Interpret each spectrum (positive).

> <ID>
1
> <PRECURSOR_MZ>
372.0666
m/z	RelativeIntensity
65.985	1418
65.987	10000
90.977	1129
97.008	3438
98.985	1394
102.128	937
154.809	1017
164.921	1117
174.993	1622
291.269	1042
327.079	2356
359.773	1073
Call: By mass alone: 102.128 C6H16N+. Candidate ion formulas, none certain: C15H19NO6PS+ (44% of fragment height). The spectrum may be mixed. tR 2084 s. CE 27.5.

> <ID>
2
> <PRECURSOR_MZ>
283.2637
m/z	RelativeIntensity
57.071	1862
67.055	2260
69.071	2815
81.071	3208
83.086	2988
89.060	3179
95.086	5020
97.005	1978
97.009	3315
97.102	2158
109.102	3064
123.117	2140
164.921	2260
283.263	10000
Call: C18H35O2+; most likely C18H34O2 as [M+H]+. No structure assigned. Confidence 0.75. The spectrum may be mixed. tR 2085 s. CE 27.5.
Peak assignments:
- m/z 283.263 precursor
- m/z 123.117 C9H15+
- m/z 109.102 C8H13+
- m/z 97.102 C7H13+
- m/z 95.086 C7H11+
- m/z 83.086 C6H11+
- m/z 81.071 C6H9+
- m/z 69.071 C5H9+
- m/z 67.055 C5H7+
- m/z 57.071 C4H9+

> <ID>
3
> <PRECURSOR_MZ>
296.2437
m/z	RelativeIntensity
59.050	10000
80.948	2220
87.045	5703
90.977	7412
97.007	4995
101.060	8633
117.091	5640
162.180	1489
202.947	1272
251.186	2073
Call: Best ion formula, uncertain: C14H34NO5+. This spectrum alone may not be enough to confirm it. Confidence 0.82. The spectrum may be mixed. tR 2085 s. CE 27.5.
Peak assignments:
- m/z 251.186 C12H27O5+ (C2H7N lost)
- m/z 117.091 C6H13O2+
- m/z 101.060 C5H9O2+
- m/z 87.045 C4H7O2+
- m/z 59.050 C3H7O+
Structure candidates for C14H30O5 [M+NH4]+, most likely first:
- 1-[2-[2-[2-(2-ethoxyethoxy)ethoxy]ethoxy]ethoxy]butane, CCCCOCCOCCOCCOCCOCC 35%
- something else 65%

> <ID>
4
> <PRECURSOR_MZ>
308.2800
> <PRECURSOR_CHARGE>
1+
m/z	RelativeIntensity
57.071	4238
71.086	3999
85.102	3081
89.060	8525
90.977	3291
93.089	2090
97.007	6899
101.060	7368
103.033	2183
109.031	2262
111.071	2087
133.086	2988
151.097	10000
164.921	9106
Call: C16H38NO4+; most likely C16H34O4 as [M+NH4]+. No structure assigned. Class: Organooxygen compounds. Confidence 0.84. The spectrum may be mixed. tR 2085 s. CE 27.5.
Peak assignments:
- m/z 151.097 C6H15O4+
- m/z 101.060 C5H9O2+
- m/z 85.102 C6H13+
- m/z 71.086 C5H11+
- m/z 57.071 C4H9+
Structure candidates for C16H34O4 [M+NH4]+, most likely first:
- 2-[2-(2-decoxyethoxy)ethoxy]ethanol, CCCCCCCCCCOCCOCCOCCO 21%
- 2-[2-(2-decan-2-yloxyethoxy)ethoxy]ethanol, CCCCCCCCC(C)OCCOCCOCCO 16%
- 2-[2-[2-(3-methylnonoxy)ethoxy]ethoxy]ethanol, CCCCCCC(C)CCOCCOCCOCCO 3%
- 2-[2-(2-decan-3-yloxyethoxy)ethoxy]ethanol, CCCCCCCC(CC)OCCOCCOCCO 3%
- something else 57%

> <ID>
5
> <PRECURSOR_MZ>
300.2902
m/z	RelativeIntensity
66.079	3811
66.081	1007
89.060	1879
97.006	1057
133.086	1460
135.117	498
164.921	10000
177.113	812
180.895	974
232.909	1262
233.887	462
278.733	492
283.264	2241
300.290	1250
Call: Best ion formula, uncertain: C18H38NO2+. Some main peaks are unassigned, so the spectrum may be mixed. The spectrum may be mixed. tR 2086 s. CE 27.5.

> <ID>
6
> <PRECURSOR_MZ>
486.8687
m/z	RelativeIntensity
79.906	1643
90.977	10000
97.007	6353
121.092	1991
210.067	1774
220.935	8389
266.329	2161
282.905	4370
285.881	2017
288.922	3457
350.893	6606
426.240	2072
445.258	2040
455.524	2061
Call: Likely inorganic or metal-containing ion. Confidence 0.80. tR 2086 s. CE 27.5.

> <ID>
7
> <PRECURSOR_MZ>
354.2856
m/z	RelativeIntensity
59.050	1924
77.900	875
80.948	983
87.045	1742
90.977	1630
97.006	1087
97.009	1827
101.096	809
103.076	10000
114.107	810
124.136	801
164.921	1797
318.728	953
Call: Tentatively CCCCOCCOCCOCOCCOCCOCCCC (C17H36O6, [M+NH4]+). A better scan would help confirm this. Confidence 0.56. tR 2086 s. CE 27.5.
Peak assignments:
- m/z 103.076 C5H11O2+
- m/z 101.096 C6H13O+
- m/z 87.045 C4H7O2+
- m/z 59.050 C3H7O+
Structure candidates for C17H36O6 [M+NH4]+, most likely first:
- CCCCOCCOCCOCOCCOCCOCCCC 56%
- something else 44%

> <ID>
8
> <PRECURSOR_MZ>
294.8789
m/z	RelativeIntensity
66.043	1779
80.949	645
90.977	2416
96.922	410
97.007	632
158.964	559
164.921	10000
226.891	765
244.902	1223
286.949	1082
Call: Likely inorganic or metal-containing ion. Confidence 0.80. tR 2087 s. CE 27.5.

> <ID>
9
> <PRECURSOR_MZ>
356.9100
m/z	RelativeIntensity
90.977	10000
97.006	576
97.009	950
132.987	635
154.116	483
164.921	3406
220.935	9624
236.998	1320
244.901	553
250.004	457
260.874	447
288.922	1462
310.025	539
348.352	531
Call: Likely inorganic or metal-containing ion. Confidence 0.80. tR 2087 s. CE 27.5.

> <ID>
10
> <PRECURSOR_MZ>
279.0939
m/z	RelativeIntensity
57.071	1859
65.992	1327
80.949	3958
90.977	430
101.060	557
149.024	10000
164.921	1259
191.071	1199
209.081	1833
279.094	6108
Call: Best ion formula, uncertain: C18H16OP+. Some main peaks are unassigned, so the spectrum may be mixed. The spectrum may be mixed. tR 2087 s. CE 27.5.

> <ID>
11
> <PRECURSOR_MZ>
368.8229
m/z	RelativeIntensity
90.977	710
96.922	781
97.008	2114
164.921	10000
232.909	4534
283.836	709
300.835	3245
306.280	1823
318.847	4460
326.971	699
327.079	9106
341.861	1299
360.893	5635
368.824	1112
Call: Likely inorganic or metal-containing ion. Confidence 0.80. The spectrum may be mixed. tR 2088 s. CE 27.5.

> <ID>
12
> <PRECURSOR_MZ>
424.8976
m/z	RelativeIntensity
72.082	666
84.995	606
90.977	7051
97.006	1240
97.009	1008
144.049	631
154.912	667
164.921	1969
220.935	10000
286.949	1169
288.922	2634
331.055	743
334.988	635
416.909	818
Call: Likely inorganic or metal-containing ion. A better scan would help confirm this. Confidence 0.78. The spectrum may be mixed. tR 2088 s. CE 27.5.

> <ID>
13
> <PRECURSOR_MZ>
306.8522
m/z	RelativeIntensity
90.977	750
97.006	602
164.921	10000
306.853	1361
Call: Likely inorganic or metal-containing ion. Confidence 0.80. tR 2088 s. CE 27.5.

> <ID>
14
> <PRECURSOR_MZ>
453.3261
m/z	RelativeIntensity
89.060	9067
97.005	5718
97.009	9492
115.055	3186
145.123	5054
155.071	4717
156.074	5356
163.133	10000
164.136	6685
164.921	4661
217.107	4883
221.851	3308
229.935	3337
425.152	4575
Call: Ion formula C22H46NO8+; adduct and structure open. What was isolated is the M+1 isotope of that ion. tR 2088 s. CE 27.5.

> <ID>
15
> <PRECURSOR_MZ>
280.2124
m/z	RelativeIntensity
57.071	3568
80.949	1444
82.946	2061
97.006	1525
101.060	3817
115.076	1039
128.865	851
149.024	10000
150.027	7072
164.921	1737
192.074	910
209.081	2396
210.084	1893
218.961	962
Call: Best ion formula, uncertain: C13H30NO5+. The spectrum may be mixed. tR 2089 s. CE 27.5.

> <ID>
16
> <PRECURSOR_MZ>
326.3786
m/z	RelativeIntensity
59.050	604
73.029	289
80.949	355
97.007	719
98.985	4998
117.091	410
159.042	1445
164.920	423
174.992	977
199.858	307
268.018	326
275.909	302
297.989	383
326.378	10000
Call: By mass alone: 117.091 C6H13O2+, 73.029 C3H5O2+. The spectrum may be mixed. tR 2089 s. CE 27.5.

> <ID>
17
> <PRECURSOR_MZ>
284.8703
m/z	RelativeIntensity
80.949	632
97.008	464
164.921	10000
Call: Likely inorganic or metal-containing ion. Confidence 0.80. tR 2090 s. CE 27.5.

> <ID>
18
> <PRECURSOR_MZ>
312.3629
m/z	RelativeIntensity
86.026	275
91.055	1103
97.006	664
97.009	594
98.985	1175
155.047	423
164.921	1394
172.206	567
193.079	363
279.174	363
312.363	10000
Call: By mass alone: 172.206 C11H26N+, 91.055 C7H7+. Commonly read as 91.055 (benzyl or tropylium), though other structures fit. The spectrum may be mixed. tR 2090 s. CE 27.5.

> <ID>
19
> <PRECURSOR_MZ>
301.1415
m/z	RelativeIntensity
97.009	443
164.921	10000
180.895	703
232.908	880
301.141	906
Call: Ion formula C16H22NaO4+; adduct and structure open. Another ion of the same compound would help confirm this. Some main peaks are unassigned, so the spectrum may be mixed. The spectrum may be mixed. tR 2091 s. CE 27.5.

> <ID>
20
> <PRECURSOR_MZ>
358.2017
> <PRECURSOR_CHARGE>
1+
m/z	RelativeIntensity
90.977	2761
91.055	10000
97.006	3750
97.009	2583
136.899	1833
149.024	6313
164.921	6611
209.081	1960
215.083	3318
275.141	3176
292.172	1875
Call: Best ion formula, uncertain: C21H28NO4+. A better scan would help confirm this. tR 2092 s. CE 27.5.

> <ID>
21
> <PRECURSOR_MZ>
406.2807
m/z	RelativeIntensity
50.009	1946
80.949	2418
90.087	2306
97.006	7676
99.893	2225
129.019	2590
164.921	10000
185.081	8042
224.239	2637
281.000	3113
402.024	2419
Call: Best ion formula, uncertain: C20H40NO7+. This spectrum alone may not be enough to confirm it. Some main peaks are unassigned, so the spectrum may be mixed. tR 2093 s. CE 27.5.

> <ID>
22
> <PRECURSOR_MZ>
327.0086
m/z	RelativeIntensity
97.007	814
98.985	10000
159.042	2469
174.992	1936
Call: Best ion formula, uncertain: C9H19Cl3O4P+. The spectrum may be mixed. tR 2094 s. CE 27.5.

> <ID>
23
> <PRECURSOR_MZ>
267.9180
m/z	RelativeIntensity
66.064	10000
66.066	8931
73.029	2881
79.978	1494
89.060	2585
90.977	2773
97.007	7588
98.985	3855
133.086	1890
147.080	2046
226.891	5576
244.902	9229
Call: Likely inorganic or metal-containing ion. A better scan would help confirm this. Confidence 0.78. The spectrum may be mixed. tR 2094 s. CE 27.5.

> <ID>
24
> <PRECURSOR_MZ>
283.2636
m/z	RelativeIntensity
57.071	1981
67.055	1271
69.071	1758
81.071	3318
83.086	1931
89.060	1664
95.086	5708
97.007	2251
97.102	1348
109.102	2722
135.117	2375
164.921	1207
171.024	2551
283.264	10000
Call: C18H35O2+; most likely C18H34O2 as [M+H]+. No structure assigned. Confidence 0.89. tR 2095 s. CE 27.5.
Peak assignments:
- m/z 283.264 precursor
- m/z 135.117 C10H15+
- m/z 109.102 C8H13+
- m/z 97.102 C7H13+
- m/z 95.086 C7H11+
- m/z 83.086 C6H11+
- m/z 81.071 C6H9+
- m/z 69.071 C5H9+
- m/z 67.055 C5H7+
- m/z 57.071 C4H9+

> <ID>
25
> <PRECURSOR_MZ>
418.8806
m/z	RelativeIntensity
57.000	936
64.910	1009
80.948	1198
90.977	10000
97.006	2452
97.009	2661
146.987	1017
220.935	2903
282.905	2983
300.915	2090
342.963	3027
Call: Likely inorganic or metal-containing ion. Confidence 0.80. tR 2096 s. CE 27.5.

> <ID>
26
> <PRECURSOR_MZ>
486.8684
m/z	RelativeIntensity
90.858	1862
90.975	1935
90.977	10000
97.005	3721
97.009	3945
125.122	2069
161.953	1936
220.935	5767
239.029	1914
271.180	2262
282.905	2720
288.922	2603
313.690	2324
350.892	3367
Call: Likely inorganic or metal-containing ion. Confidence 0.65. tR 2097 s. CE 27.5.

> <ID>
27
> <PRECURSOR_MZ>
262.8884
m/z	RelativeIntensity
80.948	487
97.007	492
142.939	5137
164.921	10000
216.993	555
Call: Likely inorganic or metal-containing ion. Confidence 0.80. tR 2098 s. CE 27.5.

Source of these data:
Acquired on: Thermo Q Exactive Orbitrap
Study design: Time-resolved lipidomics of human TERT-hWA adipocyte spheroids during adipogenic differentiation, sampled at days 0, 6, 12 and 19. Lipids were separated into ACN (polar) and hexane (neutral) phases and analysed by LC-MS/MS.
Run type: blank
Method: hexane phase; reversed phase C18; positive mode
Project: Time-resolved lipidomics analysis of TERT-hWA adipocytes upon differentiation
